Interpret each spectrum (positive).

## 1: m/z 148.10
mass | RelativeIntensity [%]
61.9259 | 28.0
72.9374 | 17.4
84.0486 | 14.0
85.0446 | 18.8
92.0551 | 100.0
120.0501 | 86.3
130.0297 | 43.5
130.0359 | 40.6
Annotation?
Reads as inorganic or metal-containing ion. This scan alone may not settle the call. RT = 1.9 min

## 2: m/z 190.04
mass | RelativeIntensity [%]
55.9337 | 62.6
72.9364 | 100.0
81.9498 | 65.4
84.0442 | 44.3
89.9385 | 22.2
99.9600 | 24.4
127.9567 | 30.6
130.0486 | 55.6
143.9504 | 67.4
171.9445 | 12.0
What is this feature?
Reads as inorganic or metal-containing ion. RT = 1.9 min

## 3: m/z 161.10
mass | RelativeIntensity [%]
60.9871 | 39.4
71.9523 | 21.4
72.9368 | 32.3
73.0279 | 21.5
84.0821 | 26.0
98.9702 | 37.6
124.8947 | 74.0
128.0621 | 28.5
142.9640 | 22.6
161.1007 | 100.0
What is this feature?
Reads as inorganic or metal-containing ion. This scan alone may not settle the call. RT = 2.0 min

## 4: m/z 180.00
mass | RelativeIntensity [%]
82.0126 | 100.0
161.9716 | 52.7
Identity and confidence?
Reads as inorganic or metal-containing ion. This scan alone may not settle the call. RT = 2.0 min

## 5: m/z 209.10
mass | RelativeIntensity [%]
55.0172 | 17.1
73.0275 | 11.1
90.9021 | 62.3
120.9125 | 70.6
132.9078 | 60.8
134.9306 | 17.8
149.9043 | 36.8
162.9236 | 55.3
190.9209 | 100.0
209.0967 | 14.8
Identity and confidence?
Reads as inorganic or metal-containing ion. RT = 2.0 min

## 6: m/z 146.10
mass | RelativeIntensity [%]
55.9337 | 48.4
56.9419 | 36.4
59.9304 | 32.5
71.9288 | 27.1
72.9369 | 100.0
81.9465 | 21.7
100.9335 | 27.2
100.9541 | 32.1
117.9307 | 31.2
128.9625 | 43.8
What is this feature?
Reads as inorganic or metal-containing ion. RT = 2.1 min

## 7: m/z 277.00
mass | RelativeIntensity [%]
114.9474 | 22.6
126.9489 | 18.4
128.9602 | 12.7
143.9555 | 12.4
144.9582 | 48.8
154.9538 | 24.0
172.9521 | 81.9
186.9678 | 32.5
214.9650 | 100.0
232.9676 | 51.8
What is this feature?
Reads as inorganic or metal-containing ion. RT = 2.1 min

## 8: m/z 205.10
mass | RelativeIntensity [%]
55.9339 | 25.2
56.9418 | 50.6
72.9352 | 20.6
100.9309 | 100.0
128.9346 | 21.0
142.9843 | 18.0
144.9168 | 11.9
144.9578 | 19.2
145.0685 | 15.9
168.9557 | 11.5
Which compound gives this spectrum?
Reads as inorganic or metal-containing ion. RT = 2.2 min

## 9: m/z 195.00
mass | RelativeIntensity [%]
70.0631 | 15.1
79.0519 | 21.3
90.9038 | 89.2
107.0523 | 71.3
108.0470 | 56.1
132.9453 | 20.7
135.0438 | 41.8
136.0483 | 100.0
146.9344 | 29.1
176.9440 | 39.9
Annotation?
Reads as inorganic or metal-containing ion. This scan alone may not settle the call. RT = 2.3 min

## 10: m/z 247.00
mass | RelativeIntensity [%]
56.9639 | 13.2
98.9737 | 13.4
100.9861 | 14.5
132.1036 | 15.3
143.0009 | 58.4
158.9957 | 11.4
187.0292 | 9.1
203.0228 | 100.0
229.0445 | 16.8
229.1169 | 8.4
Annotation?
Reads as inorganic or metal-containing ion. This scan alone may not settle the call. RT = 2.3 min

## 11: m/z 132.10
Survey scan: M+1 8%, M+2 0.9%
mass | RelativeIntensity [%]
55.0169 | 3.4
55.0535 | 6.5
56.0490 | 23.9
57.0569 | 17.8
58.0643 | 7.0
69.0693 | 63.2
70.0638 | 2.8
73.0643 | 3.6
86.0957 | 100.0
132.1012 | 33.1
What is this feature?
Formula: undetermined. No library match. RT = 2.3 min

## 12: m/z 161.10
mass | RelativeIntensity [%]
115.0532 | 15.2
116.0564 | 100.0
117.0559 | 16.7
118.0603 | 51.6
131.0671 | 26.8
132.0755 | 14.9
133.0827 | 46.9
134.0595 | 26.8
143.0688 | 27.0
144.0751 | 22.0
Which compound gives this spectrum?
Reads as inorganic or metal-containing ion. This scan alone may not settle the call. RT = 2.4 min

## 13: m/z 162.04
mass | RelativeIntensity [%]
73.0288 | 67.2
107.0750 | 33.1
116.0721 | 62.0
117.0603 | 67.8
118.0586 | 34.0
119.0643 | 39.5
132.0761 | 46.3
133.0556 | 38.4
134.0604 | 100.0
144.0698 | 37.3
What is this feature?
Formula: undetermined. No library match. RT = 2.4 min

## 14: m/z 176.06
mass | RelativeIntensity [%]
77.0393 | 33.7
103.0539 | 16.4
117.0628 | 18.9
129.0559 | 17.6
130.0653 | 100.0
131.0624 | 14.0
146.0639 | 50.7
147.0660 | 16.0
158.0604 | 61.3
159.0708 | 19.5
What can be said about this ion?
Reads as inorganic or metal-containing ion. This scan alone may not settle the call. RT = 2.4 min

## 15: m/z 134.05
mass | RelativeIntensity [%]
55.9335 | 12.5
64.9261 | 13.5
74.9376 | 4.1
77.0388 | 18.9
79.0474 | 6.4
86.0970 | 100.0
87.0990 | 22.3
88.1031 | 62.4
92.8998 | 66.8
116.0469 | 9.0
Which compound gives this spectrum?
Reads as inorganic or metal-containing ion. This scan alone may not settle the call. RT = 2.4 min

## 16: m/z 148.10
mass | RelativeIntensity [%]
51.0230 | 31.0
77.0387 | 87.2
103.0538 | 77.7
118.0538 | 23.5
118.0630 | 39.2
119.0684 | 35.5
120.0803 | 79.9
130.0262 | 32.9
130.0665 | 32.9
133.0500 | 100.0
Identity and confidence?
Reads as inorganic or metal-containing ion. This scan alone may not settle the call. RT = 2.4 min

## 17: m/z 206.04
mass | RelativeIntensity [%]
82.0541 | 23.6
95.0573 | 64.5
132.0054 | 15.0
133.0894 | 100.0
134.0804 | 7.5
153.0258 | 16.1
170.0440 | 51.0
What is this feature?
Reads as inorganic or metal-containing ion. This scan alone may not settle the call. RT = 2.4 min

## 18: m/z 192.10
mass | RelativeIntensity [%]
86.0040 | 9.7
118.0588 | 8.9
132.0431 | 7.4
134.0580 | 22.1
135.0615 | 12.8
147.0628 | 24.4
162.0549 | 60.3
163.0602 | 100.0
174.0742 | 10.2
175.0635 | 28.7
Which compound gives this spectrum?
Formula: undetermined. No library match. RT = 2.4 min

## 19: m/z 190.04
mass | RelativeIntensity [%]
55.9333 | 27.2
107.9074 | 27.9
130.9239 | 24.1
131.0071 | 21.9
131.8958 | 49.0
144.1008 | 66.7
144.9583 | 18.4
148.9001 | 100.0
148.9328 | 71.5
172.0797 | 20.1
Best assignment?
Reads as inorganic or metal-containing ion. RT = 2.5 min

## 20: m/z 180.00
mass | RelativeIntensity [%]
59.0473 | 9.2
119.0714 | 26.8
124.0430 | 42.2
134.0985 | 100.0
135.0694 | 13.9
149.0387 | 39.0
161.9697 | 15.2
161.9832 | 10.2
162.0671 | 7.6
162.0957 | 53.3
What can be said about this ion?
Reads as inorganic or metal-containing ion. This scan alone may not settle the call. RT = 2.6 min

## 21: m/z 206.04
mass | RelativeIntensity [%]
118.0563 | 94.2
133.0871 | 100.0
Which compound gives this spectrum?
Reads as inorganic or metal-containing ion. This scan alone may not settle the call. RT = 2.6 min

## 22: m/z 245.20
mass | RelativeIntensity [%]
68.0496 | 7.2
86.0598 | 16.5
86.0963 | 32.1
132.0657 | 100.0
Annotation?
Reads as inorganic or metal-containing ion. This scan alone may not settle the call. RT = 2.7 min

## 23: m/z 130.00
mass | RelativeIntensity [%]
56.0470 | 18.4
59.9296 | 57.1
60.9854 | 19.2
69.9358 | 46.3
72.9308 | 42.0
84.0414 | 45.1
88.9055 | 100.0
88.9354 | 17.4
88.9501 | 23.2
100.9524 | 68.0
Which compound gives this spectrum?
Reads as inorganic or metal-containing ion. RT = 2.7 min

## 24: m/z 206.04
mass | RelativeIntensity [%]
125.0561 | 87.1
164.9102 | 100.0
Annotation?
Reads as inorganic or metal-containing ion. This scan alone may not settle the call. RT = 2.7 min

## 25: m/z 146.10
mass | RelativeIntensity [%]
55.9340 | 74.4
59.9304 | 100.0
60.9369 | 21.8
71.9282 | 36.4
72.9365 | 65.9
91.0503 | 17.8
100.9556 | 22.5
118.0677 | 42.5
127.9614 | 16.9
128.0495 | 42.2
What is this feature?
Reads as inorganic or metal-containing ion. This scan alone may not settle the call. RT = 2.7 min

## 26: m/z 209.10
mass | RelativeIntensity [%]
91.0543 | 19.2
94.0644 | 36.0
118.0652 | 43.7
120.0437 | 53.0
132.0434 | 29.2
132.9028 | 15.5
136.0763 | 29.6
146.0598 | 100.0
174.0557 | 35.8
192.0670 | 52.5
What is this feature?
Reads as inorganic or metal-containing ion. This scan alone may not settle the call. RT = 2.7 min

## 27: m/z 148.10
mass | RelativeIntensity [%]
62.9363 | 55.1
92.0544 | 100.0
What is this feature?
Reads as inorganic or metal-containing ion. This scan alone may not settle the call. RT = 2.7 min

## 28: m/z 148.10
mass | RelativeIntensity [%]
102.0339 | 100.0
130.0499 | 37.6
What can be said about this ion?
Reads as inorganic or metal-containing ion. This scan alone may not settle the call. RT = 2.8 min

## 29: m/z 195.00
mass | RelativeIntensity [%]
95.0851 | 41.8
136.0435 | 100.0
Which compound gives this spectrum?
Reads as inorganic or metal-containing ion. This scan alone may not settle the call. RT = 2.8 min

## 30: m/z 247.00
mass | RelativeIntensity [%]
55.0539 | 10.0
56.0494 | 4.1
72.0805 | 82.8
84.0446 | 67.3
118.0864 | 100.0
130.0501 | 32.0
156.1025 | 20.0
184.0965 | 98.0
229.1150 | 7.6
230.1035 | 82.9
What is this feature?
Reads as inorganic or metal-containing ion. This scan alone may not settle the call. RT = 2.9 min

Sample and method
Source: Mus musculus
Instrument: ABI Sciex 5600 TripleTOF
This injection: genotype: wild type; material: serum; treatment: PCB126; chromatography: Reversed phase; ACQUITY UPLC BEH C18 (100 x 2.1mm,1.7um)
Title: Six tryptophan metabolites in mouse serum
